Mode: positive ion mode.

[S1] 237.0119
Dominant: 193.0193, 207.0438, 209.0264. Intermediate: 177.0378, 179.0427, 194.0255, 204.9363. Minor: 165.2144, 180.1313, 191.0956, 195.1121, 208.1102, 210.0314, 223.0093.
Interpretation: Reads as inorganic or metal-containing ion. This scan alone may not settle the call. Estimated probability 0.78. RT = 761 s

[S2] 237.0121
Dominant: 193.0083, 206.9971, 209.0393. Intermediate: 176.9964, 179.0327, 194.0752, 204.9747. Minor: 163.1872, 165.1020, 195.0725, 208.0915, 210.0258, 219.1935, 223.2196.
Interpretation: Reads as inorganic or metal-containing ion. This scan alone may not settle the call. Estimated probability 0.78. RT = 762 s

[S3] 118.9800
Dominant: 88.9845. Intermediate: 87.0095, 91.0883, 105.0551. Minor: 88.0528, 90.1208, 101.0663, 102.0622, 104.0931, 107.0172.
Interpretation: Reads as inorganic or metal-containing ion. This scan alone may not settle the call. Estimated probability 0.78. RT = 765 s

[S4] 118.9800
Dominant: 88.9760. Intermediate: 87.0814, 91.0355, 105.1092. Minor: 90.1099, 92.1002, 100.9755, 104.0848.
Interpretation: Reads as inorganic or metal-containing ion. This scan alone may not settle the call. Estimated probability 0.78. RT = 765 s

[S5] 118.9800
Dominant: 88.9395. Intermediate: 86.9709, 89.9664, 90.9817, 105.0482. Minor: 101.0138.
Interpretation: Reads as inorganic or metal-containing ion. Estimated probability 0.65. RT = 766 s

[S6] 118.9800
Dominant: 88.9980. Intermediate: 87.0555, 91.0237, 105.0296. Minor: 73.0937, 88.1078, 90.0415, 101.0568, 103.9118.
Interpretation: Reads as inorganic or metal-containing ion. This scan alone may not settle the call. Estimated probability 0.78. RT = 767 s

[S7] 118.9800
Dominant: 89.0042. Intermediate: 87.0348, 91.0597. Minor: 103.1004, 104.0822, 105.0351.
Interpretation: Reads as inorganic or metal-containing ion. This scan alone may not settle the call. Estimated probability 0.78. RT = 769 s

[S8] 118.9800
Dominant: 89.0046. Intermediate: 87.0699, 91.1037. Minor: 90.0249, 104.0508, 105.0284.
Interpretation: Reads as inorganic or metal-containing ion. This scan alone may not settle the call. Estimated probability 0.78. RT = 770 s

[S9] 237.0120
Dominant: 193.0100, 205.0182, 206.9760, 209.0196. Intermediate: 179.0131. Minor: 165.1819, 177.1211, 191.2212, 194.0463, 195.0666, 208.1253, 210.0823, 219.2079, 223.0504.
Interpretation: Reads as inorganic or metal-containing ion. This scan alone may not settle the call. Estimated probability 0.78. RT = 774 s

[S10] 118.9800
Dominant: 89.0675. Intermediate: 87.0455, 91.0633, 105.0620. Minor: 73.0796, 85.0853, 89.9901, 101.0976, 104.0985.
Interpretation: Reads as inorganic or metal-containing ion. This scan alone may not settle the call. Estimated probability 0.78. RT = 774 s

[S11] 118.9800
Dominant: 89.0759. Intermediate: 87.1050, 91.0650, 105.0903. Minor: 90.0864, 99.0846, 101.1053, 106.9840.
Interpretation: Reads as inorganic or metal-containing ion. This scan alone may not settle the call. Estimated probability 0.78. RT = 778 s

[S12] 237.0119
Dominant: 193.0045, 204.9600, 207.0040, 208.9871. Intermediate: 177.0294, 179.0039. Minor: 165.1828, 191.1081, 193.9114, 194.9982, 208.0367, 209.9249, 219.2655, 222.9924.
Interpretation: Reads as inorganic or metal-containing ion. This scan alone may not settle the call. Estimated probability 0.75. RT = 781 s

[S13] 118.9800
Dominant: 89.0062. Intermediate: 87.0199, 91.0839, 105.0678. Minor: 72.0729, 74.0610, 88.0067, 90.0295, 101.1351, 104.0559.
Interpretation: Reads as inorganic or metal-containing ion. This scan alone may not settle the call. Estimated probability 0.78. RT = 781 s

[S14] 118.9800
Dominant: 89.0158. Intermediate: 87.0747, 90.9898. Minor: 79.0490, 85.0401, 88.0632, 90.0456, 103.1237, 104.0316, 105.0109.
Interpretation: Reads as inorganic or metal-containing ion. This scan alone may not settle the call. Estimated probability 0.78. RT = 782 s

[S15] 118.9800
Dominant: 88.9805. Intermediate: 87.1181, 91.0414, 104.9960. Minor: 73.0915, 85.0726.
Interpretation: Reads as inorganic or metal-containing ion. This scan alone may not settle the call. Estimated probability 0.78. RT = 783 s

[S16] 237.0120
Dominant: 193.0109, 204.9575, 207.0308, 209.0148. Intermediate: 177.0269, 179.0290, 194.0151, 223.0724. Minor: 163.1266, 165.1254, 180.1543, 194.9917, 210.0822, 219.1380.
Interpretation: Likely iron adduct ion: FeC6H15NO3S+. Estimated probability 0.53. RT = 784 s

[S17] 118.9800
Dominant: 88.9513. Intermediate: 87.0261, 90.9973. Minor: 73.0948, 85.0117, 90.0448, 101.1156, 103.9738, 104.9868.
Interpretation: Reads as inorganic or metal-containing ion. This scan alone may not settle the call. Estimated probability 0.78. RT = 785 s

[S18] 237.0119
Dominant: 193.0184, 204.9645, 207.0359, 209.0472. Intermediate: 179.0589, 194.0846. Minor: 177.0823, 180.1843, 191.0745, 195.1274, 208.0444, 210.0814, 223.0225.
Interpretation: Reads as inorganic or metal-containing ion. This scan alone may not settle the call. Estimated probability 0.78. RT = 785 s

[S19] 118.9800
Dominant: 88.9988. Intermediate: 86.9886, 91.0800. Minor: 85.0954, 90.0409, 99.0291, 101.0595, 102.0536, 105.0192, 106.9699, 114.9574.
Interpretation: Reads as inorganic or metal-containing ion. This scan alone may not settle the call. Estimated probability 0.78. RT = 787 s

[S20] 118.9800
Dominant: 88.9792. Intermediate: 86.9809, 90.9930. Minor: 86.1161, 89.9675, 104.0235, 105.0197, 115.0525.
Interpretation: Reads as inorganic or metal-containing ion. This scan alone may not settle the call. Estimated probability 0.78. RT = 788 s

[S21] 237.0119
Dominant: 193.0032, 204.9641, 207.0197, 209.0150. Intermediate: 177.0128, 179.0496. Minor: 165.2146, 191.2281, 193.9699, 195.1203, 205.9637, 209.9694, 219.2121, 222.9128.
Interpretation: Reads as inorganic or metal-containing ion. This scan alone may not settle the call. Estimated probability 0.78. RT = 788 s

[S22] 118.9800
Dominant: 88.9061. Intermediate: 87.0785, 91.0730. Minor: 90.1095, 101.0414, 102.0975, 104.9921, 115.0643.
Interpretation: Reads as inorganic or metal-containing ion. This scan alone may not settle the call. Estimated probability 0.78. RT = 789 s

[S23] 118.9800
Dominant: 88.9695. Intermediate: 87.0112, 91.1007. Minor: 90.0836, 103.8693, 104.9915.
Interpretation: Reads as inorganic or metal-containing ion. This scan alone may not settle the call. Estimated probability 0.78. RT = 790 s

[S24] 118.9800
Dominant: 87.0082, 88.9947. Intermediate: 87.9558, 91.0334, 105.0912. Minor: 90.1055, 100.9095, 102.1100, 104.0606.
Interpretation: Reads as inorganic or metal-containing ion. This scan alone may not settle the call. Estimated probability 0.78. RT = 791 s

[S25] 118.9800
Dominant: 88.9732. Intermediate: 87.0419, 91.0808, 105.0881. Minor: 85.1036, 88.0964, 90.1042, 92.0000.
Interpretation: Reads as inorganic or metal-containing ion. This scan alone may not settle the call. Estimated probability 0.78. RT = 792 s

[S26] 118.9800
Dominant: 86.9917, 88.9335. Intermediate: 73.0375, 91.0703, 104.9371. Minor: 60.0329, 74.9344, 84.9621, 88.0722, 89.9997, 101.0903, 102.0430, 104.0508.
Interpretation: Reads as inorganic or metal-containing ion. This scan alone may not settle the call. Estimated probability 0.78. RT = 793 s

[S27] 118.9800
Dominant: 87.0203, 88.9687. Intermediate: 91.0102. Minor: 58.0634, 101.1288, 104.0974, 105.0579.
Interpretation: Reads as inorganic or metal-containing ion. This scan alone may not settle the call. Estimated probability 0.78. RT = 794 s

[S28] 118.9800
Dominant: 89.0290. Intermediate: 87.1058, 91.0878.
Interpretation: Reads as inorganic or metal-containing ion. This scan alone may not settle the call. Estimated probability 0.78. RT = 795 s

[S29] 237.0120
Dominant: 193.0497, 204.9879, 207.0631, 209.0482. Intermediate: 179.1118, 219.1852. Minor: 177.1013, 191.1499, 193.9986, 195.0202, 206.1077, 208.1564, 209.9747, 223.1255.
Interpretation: Reads as inorganic or metal-containing ion. This scan alone may not settle the call. Estimated probability 0.68. RT = 795 s

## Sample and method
Species: Homo sapiens
Instrument: LTQ Orbitrap Velos (Thermo Scientific)
Study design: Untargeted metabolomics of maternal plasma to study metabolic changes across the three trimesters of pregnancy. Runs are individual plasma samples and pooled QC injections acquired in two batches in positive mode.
Material: maternal plasma
Dataset: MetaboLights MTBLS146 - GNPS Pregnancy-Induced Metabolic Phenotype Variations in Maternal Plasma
Keywords: Homo sapiens
Accession: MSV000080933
